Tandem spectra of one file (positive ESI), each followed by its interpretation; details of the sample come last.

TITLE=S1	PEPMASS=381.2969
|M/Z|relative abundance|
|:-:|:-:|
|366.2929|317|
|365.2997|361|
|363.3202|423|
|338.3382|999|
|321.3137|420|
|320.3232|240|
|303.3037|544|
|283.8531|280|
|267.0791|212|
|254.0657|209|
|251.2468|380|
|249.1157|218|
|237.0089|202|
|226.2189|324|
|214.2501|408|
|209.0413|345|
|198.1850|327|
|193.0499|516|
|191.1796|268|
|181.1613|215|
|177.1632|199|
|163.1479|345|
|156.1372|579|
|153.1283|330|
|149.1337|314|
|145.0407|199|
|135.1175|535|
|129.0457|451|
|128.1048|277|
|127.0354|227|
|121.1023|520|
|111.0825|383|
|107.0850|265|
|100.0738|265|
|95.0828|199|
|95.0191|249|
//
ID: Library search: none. Formula: undetermined. Low-mass fragments fit 149.1337 C11H17+, 135.1175 C10H15+, 121.1023 C9H13+. Retention time: 164 s.

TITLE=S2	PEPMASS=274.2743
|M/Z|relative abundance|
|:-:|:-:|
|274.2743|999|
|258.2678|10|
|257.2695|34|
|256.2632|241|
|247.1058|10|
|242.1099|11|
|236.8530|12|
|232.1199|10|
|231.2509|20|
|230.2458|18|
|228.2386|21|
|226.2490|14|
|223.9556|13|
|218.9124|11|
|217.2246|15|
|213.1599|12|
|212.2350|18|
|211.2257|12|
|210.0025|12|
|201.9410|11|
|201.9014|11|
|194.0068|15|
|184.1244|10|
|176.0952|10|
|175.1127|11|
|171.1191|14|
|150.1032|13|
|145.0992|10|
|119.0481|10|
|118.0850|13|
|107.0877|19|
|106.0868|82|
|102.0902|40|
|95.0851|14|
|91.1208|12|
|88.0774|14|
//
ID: C16H36NO2+; most likely C16H35NO2 as [M+H]+. No structure assigned. Retention time: 119 s.
Assigned peaks: 88.0774 C4H10NO+; 95.0851 C7H11+; 102.0902 C5H12NO+; 106.0868 C4H12NO2+; 118.0850 C5H12NO2+; 212.2350 C14H30N+ (loss of C2H6O2); 230.2458 C14H32NO+ (loss of C2H4O); 256.2632 C16H34NO+ (loss of H2O); 274.2743 C16H36NO2+ precursor
Possible structures (probability): Palmitic acid, CCCCCCCCCCCCCCCC(=O)O as [M+NH4]+, p=0.08; Lauryldiethanolamine, CCCCCCCCCCCCN(CCO)CCO as [M+H]+, p=0.07; none of these, p=0.85

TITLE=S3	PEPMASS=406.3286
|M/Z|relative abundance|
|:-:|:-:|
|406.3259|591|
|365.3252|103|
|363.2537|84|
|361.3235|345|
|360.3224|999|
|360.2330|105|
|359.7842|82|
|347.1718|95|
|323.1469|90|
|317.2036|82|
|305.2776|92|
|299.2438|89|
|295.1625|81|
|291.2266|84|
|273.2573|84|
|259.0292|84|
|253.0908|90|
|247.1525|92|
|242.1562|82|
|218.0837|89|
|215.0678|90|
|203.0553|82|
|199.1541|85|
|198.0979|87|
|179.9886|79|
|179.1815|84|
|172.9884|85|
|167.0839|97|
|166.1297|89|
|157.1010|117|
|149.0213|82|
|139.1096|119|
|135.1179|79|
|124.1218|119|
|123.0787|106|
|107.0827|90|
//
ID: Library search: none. Formula: undetermined. Precursor loses CH2O2 to 360.3224. Low-mass fragments fit 135.1179 C10H15+. Retention time: 164 s.

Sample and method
Acquired on: maXis
Run type: blank
Dataset: Cave Bacteria Metabolic Profiling
Tags: Cave Bacteria
